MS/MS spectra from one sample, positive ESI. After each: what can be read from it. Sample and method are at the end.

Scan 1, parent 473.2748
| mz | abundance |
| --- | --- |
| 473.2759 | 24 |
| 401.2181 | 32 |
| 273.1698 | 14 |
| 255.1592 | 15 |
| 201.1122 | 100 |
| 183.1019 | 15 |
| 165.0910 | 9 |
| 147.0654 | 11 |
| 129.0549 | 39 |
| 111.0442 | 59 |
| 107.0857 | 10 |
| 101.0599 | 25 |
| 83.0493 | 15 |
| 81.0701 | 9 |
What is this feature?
Tentative composition C24H41O9+. Estimated probability 0.67. Elutes at 8.7 min.
Fragment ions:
  473.2759: precursor
  401.2181: C20H33O8+ (C4H8O lost)
  273.1698: C14H25O5+
  255.1592: C14H23O4+
  201.1122: C10H17O4+
  183.1019: C10H15O3+
  165.0910: C10H13O2+
  147.0654: C6H11O4+
  129.0549: C6H9O3+
  111.0442: C6H7O2+
  107.0857: C8H11+
  101.0599: C5H9O2+
  83.0493: C5H7O+
  81.0701: C6H9+

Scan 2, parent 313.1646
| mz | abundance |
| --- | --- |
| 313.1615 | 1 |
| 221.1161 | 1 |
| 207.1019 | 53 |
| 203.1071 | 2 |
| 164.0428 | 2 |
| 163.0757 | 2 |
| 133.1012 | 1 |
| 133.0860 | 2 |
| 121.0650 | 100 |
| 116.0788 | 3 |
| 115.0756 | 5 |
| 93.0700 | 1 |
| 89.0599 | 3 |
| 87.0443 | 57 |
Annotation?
C16H25O6+; most likely C16H24O6 as [M+H]+. No structure assigned. Estimated probability 0.85. Elutes at 8.8 min.
Fragment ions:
  313.1615: precursor
  207.1019: C12H15O3+
  121.0650: C8H9O+
  115.0756: C6H11O2+
  87.0443: C4H7O2+
Chance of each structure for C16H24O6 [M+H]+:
  0.16 COc1ccc(CCC(=O)OCCOCCOCCO)cc1 (in silico)
  0.84 none of these

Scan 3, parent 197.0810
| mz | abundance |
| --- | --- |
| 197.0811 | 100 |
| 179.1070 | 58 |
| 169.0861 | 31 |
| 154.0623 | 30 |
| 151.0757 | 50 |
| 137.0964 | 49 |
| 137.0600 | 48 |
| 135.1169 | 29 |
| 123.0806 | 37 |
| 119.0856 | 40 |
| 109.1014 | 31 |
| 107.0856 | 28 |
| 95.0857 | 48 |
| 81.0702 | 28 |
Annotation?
C10H13O4+; most likely C10H12O4 as [M+H]+. No structure assigned. Estimated probability 0.71. Elutes at 9.0 min.
Fragment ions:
  197.0811: precursor
  169.0861: C9H13O3+ (CO lost)
  154.0623: C8H10O3+•
  151.0757: C9H11O2+ (CH2O2 lost)
  137.0600: C8H9O2+ (C2H4O2 lost)
  123.0806: C8H11O+ (C2H2O3 lost)
  119.0856: C9H11+ (CH2O4 lost)
  109.1014: C8H13+ (C2O4 lost)
  107.0856: C8H11+ (C2H2O4 lost)
  95.0857: C7H11+
  81.0702: C6H9+

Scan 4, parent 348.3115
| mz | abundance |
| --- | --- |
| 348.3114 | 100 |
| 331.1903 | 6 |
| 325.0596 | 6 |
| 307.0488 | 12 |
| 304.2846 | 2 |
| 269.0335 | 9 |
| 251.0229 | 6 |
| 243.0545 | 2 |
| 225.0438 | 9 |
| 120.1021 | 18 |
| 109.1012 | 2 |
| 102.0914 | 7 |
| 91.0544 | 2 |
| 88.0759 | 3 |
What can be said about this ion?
C19H42NO4+; most likely C19H42NO4 as [M]+. No structure assigned. Elutes at 8.9 min.

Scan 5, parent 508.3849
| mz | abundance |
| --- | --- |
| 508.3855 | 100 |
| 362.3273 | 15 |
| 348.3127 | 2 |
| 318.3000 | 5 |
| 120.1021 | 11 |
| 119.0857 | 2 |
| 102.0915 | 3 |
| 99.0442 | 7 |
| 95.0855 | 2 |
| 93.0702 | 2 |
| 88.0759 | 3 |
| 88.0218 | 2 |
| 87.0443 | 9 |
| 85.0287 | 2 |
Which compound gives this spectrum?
Neutral losses: C6H10O4 to 362.3273. Ranked ion formulas (unconfirmed): C26H54NO8+ 0.79. If C26H54NO8+: main product ions: 362.3273 C20H44NO4+, 318.3000 C18H40NO3+, 119.0857 C9H11+, 99.0442 C5H7O2+, 95.0855 C7H11+, 93.0702 C7H9+, 87.0443 C4H7O2+, 85.0287 C4H5O2+. Elutes at 9.2 min.

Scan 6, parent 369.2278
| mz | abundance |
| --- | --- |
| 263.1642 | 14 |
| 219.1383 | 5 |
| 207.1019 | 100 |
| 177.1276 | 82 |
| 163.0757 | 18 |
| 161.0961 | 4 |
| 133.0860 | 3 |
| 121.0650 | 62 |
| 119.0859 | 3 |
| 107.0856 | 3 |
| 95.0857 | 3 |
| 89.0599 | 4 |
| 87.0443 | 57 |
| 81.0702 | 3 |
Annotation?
[M+H]+ of C20H32O6, probably Cc1cc(CCC(=O)OCCOCCOCCO)cc(C(C)(C)C)c1O. Likely class: Benzene and substituted derivatives. Estimated probability 0.71. Elutes at 8.8 min.
Fragment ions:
  263.1642: C16H23O3+
  219.1383: C14H19O2+
  207.1019: C12H15O3+
  177.1276: C12H17O+
  163.0757: C10H11O2+
  161.0961: C11H13O+
  121.0650: C8H9O+
  89.0599: C4H9O2+
  87.0443: C4H7O2+
Chance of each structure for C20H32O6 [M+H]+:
  0.71 Cc1cc(CCC(=O)OCCOCCOCCO)cc(C(C)(C)C)c1O
  0.29 none of these

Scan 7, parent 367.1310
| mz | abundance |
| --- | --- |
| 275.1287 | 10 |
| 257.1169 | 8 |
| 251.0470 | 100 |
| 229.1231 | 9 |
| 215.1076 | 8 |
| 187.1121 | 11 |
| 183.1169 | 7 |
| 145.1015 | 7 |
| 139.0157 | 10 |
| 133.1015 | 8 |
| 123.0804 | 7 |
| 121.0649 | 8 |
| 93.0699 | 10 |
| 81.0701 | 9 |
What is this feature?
C20H24KO4+; most likely C20H24O4 as [M+K]+. No structure assigned. A better scan would help confirm this. Estimated probability 0.73. Elutes at 8.9 min.
Fragment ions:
  275.1287: C16H19O4+ (C4H5K lost)
  257.1169: C16H17O3+
  251.0470: C14H12KO2+
  229.1231: C15H17O2+
  215.1076: C14H15O2+
  187.1121: C13H15O+
  183.1169: C14H15+
  145.1015: C11H13+
  139.0157: C5H8KO2+
  133.1015: C10H13+
  123.0804: C8H11O+
  121.0649: C8H9O+
  93.0699: C7H9+
  81.0701: C6H9+

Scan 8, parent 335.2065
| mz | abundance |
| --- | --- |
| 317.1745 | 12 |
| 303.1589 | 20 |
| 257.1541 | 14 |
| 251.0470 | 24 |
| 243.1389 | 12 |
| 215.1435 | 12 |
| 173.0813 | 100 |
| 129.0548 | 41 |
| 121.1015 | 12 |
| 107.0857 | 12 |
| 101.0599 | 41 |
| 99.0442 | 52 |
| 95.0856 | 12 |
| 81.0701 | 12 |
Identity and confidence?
C16H31O7+; most likely C16H30O7 as [M+H]+. No structure assigned. A better scan would help confirm this. Estimated probability 0.92. Elutes at 8.7 min.
Fragment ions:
  215.1435: C15H19O+
  173.0813: C8H13O4+
  129.0548: C6H9O3+
  121.1015: C9H13+
  107.0857: C8H11+
  101.0599: C5H9O2+
  99.0442: C5H7O2+
  95.0856: C7H11+
  81.0701: C6H9+
Chance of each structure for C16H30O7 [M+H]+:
  0.13 CCCCOCCOCCOCCOC(=O)CCCC(=O)OC (in silico)
  0.87 none of these

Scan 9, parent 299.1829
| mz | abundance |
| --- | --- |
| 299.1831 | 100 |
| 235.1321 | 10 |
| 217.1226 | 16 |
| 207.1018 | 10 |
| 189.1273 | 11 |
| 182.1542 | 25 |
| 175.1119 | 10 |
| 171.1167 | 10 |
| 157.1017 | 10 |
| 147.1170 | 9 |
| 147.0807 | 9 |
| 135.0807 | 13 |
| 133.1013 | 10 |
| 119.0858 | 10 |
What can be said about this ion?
C14H28NaO5+; most likely C14H28O5 as [M+Na]+. No structure assigned. This ion alone may not settle the call. Estimated probability 0.92. Elutes at 8.7 min.
Fragment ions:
  299.1831: precursor
  189.1273: C13H17O+
  175.1119: C12H15O+
  171.1167: C13H15+
  157.1017: C12H13+
  147.1170: C11H15+
  147.0807: C10H11O+
  135.0807: C9H11O+
  133.1013: C10H13+
  119.0858: C9H11+

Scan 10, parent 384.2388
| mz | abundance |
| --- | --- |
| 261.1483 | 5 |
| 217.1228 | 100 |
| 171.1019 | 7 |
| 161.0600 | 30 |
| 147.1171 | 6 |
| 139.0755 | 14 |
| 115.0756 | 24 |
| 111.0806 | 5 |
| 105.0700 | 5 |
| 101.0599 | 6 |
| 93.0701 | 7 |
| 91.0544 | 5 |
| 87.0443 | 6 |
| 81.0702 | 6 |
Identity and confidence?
Tentative composition C20H34NO6+. This ion alone may not settle the call. Some main peaks are unassigned, so the spectrum may be mixed. Elutes at 9.1 min.

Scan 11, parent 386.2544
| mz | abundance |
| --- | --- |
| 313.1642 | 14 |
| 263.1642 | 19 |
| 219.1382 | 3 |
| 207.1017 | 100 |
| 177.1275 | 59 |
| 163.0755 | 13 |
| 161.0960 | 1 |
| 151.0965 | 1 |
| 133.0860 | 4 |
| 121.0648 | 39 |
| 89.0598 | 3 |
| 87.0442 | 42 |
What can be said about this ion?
[M+NH4]+ of C20H32O6, probably Cc1cc(CCC(=O)OCCOCCOCCO)cc(C(C)(C)C)c1O. Likely class: Benzene and substituted derivatives. Estimated probability 0.80. Elutes at 8.8 min.
Fragment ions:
  313.1642: C16H25O6+ (C4H11N lost)
  207.1017: C12H15O3+
  177.1275: C12H17O+
  163.0755: C10H11O2+
  121.0648: C8H9O+
  87.0442: C4H7O2+
Chance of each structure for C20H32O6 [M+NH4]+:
  0.80 Cc1cc(CCC(=O)OCCOCCOCCO)cc(C(C)(C)C)c1O
  0.20 none of these

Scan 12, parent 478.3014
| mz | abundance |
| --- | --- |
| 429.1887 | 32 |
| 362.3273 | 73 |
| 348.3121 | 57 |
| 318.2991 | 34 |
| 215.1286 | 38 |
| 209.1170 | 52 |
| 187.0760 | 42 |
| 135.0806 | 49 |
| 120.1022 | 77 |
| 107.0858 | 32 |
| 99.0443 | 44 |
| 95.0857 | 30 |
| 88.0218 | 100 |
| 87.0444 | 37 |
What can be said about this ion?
Tentative composition C23H44NO9+. Estimated probability 0.72. Elutes at 9.2 min.
Fragment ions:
  362.3273: C20H44NO4+
  348.3121: C19H42NO4+
  215.1286: C11H19O4+
  209.1170: C12H17O3+
  187.0760: C12H11O2+
  135.0806: C9H11O+
  107.0858: C8H11+
  99.0443: C5H7O2+
  95.0857: C7H11+
  87.0444: C4H7O2+

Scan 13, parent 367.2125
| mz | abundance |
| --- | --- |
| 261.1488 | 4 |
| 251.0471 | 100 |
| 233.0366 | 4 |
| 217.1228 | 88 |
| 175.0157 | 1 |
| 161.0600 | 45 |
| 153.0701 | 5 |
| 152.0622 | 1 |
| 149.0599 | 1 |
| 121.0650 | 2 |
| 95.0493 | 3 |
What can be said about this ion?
C20H31O6+; most likely C20H30O6 as [M+H]+. No structure assigned. Estimated probability 0.75. Elutes at 9.1 min.
Fragment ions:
  261.1488: C16H21O3+
  217.1228: C14H17O2+
  161.0600: C10H9O2+
  153.0701: C12H9+

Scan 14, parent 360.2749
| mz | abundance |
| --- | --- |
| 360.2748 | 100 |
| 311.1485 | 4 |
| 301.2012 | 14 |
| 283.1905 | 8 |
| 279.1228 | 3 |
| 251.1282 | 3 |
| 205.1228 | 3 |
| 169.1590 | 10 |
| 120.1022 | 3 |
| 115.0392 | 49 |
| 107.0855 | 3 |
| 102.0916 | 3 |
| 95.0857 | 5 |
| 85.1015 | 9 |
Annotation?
Tentative composition C19H38NO5+. Estimated probability 0.84. Elutes at 8.9 min.
Fragment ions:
  360.2748: precursor
  301.2012: C16H29O5+ (C3H9N lost)
  283.1905: C16H27O4+ (C3H11NO lost)
  169.1590: C11H21O+
  120.1022: C5H14NO2+
  115.0392: C5H7O3+
  107.0855: C8H11+
  102.0916: C5H12NO+
  95.0857: C7H11+
  85.1015: C6H13+

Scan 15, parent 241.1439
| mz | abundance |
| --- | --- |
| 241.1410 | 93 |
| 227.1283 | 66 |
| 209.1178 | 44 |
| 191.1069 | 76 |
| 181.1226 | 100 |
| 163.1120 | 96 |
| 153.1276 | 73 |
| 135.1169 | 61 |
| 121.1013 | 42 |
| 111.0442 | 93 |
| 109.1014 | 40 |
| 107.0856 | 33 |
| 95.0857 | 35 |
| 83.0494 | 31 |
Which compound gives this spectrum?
C13H21O4+; most likely C13H20O4 as [M+H]+. No structure assigned. Estimated probability 0.70. Elutes at 9.2 min.
Fragment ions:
  241.1410: precursor
  227.1283: C12H19O4+ (CH2 lost)
  209.1178: C12H17O3+ (CH4O lost)
  191.1069: C12H15O2+ (CH6O2 lost)
  181.1226: C11H17O2+ (C2H4O2 lost)
  163.1120: C11H15O+ (C2H6O3 lost)
  153.1276: C10H17O+ (C3H4O3 lost)
  135.1169: C10H15+
  121.1013: C9H13+
  111.0442: C6H7O2+
  109.1014: C8H13+
  107.0856: C8H11+
  95.0857: C7H11+
  83.0494: C5H7O+
Chance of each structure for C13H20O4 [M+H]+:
  0.09 methyl 7-(3-hydroxy-5-oxocyclopenten-1-yl)heptanoate, COC(=O)CCCCCCC1=CC(O)CC1=O
  0.09 methyl 7-(2,5-dioxocyclopentyl)heptanoate, COC(=O)CCCCCCC1C(=O)CCC1=O
  0.04 methyl 7-(2-methyl-5-oxo-2H-furan-4-yl)heptanoate, COC(=O)CCCCCCC1=CC(C)OC1=O
  0.04 methyl 7-(4-hydroxy-5-oxocyclopenten-1-yl)heptanoate, COC(=O)CCCCCCC1=CCC(O)C1=O
  0.74 none of these

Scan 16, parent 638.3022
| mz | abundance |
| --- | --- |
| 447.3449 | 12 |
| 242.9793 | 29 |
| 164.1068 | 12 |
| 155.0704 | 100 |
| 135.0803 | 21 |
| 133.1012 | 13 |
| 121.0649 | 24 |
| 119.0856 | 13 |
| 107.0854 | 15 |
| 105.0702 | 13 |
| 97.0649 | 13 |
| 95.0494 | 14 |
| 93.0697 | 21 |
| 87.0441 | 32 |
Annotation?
Tentative composition C28H48NO15+. Estimated probability 0.54. Elutes at 8.8 min.
Fragment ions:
  164.1068: C10H14NO+
  155.0704: C8H11O3+
  135.0803: C9H11O+
  133.1012: C10H13+
  121.0649: C8H9O+
  119.0856: C9H11+
  107.0854: C8H11+
  105.0702: C8H9+
  97.0649: C6H9O+
  95.0494: C6H7O+
  93.0697: C7H9+
  87.0441: C4H7O2+

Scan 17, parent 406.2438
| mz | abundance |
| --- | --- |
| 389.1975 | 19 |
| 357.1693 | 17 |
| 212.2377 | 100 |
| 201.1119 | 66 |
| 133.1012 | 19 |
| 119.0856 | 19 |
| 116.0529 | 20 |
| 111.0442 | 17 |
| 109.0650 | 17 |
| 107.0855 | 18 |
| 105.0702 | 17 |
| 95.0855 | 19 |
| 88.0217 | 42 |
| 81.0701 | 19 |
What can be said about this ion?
Composition C19H36NO8+; not identified further. A better scan would help confirm this. Estimated probability 0.97. Elutes at 9.2 min.
Fragment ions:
  212.2377: C14H30N+
  201.1119: C10H17O4+
  133.1012: C10H13+
  119.0856: C9H11+
  111.0442: C6H7O2+
  109.0650: C7H9O+
  107.0855: C8H11+
  105.0702: C8H9+
  95.0855: C7H11+
  81.0701: C6H9+

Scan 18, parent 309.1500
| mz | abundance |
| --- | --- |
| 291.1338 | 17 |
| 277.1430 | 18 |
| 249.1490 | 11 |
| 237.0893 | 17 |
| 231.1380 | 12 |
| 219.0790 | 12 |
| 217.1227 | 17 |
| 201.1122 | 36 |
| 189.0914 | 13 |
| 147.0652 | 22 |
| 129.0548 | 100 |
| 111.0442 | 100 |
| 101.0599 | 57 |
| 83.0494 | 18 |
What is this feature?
Low-mass fragments fit 129.0548 C6H9O3+, 111.0442 C6H7O2+, 101.0599 C5H9O2+, 83.0494 C5H7O+. Elutes at 8.9 min.

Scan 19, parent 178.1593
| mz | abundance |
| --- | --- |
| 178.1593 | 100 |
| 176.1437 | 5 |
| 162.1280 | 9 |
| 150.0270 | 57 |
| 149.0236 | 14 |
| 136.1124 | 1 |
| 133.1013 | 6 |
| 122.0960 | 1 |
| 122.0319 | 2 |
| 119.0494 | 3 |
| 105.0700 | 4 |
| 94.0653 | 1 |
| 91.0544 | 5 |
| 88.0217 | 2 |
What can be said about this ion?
Composition C12H20N+; not identified further. Elutes at 9.0 min.

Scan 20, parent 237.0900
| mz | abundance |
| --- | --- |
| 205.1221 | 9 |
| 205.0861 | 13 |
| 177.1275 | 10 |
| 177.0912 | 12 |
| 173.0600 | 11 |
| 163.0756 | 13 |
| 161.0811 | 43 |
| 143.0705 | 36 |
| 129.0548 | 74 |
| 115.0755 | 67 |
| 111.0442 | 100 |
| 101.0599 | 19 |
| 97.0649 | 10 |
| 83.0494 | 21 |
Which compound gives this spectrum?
Tentative composition C10H18ClO4+. Estimated probability 0.64. Elutes at 8.7 min.
Fragment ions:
  161.0811: C7H13O4+ (C3H5Cl lost)
  143.0705: C7H11O3+ (C3H7ClO lost)
  129.0548: C6H9O3+
  115.0755: C6H11O2+
  111.0442: C6H7O2+
  101.0599: C5H9O2+
  97.0649: C6H9O+
  83.0494: C5H7O+

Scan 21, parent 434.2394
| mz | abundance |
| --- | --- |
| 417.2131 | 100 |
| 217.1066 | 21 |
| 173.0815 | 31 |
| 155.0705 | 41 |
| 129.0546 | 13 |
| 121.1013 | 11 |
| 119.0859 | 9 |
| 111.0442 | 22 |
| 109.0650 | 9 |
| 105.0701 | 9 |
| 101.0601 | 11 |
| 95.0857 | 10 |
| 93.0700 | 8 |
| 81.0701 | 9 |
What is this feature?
C20H36NO9+; most likely C20H32O9 as [M+NH4]+. No structure assigned. A better scan would help confirm this. Estimated probability 0.91. Elutes at 8.8 min.
Fragment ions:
  417.2131: C20H33O9+ (NH3 lost)
  217.1066: C10H17O5+
  173.0815: C8H13O4+
  155.0705: C8H11O3+
  129.0546: C6H9O3+
  121.1013: C9H13+
  119.0859: C9H11+
  111.0442: C6H7O2+
  109.0650: C7H9O+
  105.0701: C8H9+
  101.0601: C5H9O2+
  95.0857: C7H11+
  93.0700: C7H9+
  81.0701: C6H9+
Chance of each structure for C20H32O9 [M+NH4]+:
  0.13 O=C1CCCCC(=O)OCCOCCOC(=O)CCCCC(=O)OCCCCO1 (in silico)
  0.87 none of these

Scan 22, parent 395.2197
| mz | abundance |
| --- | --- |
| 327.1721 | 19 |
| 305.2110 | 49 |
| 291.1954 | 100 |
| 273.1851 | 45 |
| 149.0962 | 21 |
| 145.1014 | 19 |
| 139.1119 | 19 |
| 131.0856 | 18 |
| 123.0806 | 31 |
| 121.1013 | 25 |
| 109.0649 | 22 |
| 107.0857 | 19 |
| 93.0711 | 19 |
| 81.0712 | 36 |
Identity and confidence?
Low-mass fragments fit 149.0962 C10H13O+, 145.1014 C11H13+, 139.1119 C9H15O+, 131.0856 C10H11+, 123.0806 C8H11O+, 121.1013 C9H13+, 109.0649 C7H9O+, 107.0857 C8H11+. Ranked ion formulas (unconfirmed): C23H32NaO4+ 0.09. Elutes at 8.8 min.

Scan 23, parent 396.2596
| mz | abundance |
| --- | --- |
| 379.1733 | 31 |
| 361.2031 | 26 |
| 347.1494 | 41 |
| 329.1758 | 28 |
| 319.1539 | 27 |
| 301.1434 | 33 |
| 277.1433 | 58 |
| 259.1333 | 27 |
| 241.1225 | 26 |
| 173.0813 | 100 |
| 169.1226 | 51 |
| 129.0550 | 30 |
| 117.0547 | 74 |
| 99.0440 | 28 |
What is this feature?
[M+NH4]+ of C18H34O8; a weak lead is CCCCOCCOCCOCCOCCOC(=O)CCCCC(=O)O or something close to it. Estimated probability 0.51. Elutes at 8.7 min.
Fragment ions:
  173.0813: C8H13O4+
  169.1226: C10H17O2+
  129.0550: C6H9O3+
  117.0547: C5H9O3+
  99.0440: C5H7O2+
Chance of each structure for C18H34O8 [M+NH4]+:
  0.16 CCCCOCCOCCOCCOCCOC(=O)CCCCC(=O)O
  0.84 none of these

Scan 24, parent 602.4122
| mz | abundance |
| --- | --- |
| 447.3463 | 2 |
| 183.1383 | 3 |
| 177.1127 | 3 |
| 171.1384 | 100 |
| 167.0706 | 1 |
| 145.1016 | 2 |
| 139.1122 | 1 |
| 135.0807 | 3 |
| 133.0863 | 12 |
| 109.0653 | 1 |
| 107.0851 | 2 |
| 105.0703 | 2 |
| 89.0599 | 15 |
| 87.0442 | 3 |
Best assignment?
[M+NH4]+ of C28H56O12; best candidate, uncertain: CCCCCCCC(=O)OCCOCCOCCOCCOCCOCCOCCOCCOCCOCCO. Estimated probability 0.56. Elutes at 9.1 min.
Fragment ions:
  171.1384: C10H19O2+
  133.0863: C6H13O3+
  89.0599: C4H9O2+
Chance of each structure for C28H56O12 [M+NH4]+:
  0.56 CCCCCCCC(=O)OCCOCCOCCOCCOCCOCCOCCOCCOCCOCCO
  0.19 CCCCC(CC)C(=O)OCCOCCOCCOCCOCCOCCOCCOCCOCCOCCO
  0.25 none of these

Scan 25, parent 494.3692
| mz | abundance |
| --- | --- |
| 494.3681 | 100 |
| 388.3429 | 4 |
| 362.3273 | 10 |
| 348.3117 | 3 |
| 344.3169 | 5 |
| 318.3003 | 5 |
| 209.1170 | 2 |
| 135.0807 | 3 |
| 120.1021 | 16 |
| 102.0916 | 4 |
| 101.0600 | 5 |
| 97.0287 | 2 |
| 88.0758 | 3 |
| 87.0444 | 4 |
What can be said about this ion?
Neutral losses: C5H8O4 to 362.3273, C6H10O4 to 348.3117. Ranked ion formulas (unconfirmed): C25H52NO8+ 0.82. If C25H52NO8+: fragment formulas: 388.3429 C22H46NO4+, 362.3273 C20H44NO4+, 348.3117 C19H42NO4+, 344.3169 C20H42NO3+, 318.3003 C18H40NO3+, 209.1170 C12H17O3+, 135.0807 C9H11O+, 101.0600 C5H9O2+, 97.0287 C5H5O2+, 87.0444 C4H7O2+. Elutes at 9.0 min.

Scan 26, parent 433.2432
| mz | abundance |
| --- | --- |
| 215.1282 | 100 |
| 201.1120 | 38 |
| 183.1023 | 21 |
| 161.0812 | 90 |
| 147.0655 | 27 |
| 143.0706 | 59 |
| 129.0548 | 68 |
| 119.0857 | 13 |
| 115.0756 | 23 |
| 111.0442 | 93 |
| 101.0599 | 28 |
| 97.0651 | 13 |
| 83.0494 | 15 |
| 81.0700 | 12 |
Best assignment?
C21H37O9+; most likely C21H36O9 as [M+H]+. No structure assigned. Estimated probability 0.72. Elutes at 8.8 min.
Fragment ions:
  215.1282: C11H19O4+
  201.1120: C10H17O4+
  183.1023: C10H15O3+
  161.0812: C7H13O4+
  147.0655: C6H11O4+
  143.0706: C7H11O3+
  129.0548: C6H9O3+
  119.0857: C9H11+
  115.0756: C6H11O2+
  111.0442: C6H7O2+
  101.0599: C5H9O2+
  97.0651: C6H9O+
  83.0494: C5H7O+
  81.0700: C6H9+

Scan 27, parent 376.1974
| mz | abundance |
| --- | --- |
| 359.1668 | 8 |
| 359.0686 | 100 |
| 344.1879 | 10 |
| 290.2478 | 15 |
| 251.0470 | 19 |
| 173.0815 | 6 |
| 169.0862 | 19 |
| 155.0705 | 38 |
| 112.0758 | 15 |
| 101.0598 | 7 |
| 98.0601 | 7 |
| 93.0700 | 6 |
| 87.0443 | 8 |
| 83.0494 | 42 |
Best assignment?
Composition C17H30NO8+; not identified further. A better scan would help confirm this. Some main peaks are unassigned, so the spectrum may be mixed. Elutes at 9.1 min.

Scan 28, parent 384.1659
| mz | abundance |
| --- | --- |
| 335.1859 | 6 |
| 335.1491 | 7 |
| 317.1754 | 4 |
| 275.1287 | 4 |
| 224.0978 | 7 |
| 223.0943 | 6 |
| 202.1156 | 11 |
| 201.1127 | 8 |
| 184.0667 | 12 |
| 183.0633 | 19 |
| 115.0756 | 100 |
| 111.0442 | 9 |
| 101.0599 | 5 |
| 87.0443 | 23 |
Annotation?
Low-mass fragments fit 115.0756 C6H11O2+, 111.0442 C6H7O2+, 101.0599 C5H9O2+, 87.0443 C4H7O2+. Elutes at 9.1 min.

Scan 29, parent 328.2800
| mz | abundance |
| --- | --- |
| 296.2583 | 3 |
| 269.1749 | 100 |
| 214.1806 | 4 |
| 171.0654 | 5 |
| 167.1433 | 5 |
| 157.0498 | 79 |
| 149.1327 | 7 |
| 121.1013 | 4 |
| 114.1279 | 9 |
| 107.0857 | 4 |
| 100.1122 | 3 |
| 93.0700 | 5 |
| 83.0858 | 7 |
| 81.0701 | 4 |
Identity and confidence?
Low-mass fragments fit 114.1279 C7H16N+, 83.0858 C6H11+. Elutes at 8.8 min.

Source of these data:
Source given for the study: environmental samples
Instrument: Q Exactive
Run details: extract: solid-phase extraction (PPL); setting: coral reef, Moorea; material: reef seawater dissolved organic matter (PPL extract)
Data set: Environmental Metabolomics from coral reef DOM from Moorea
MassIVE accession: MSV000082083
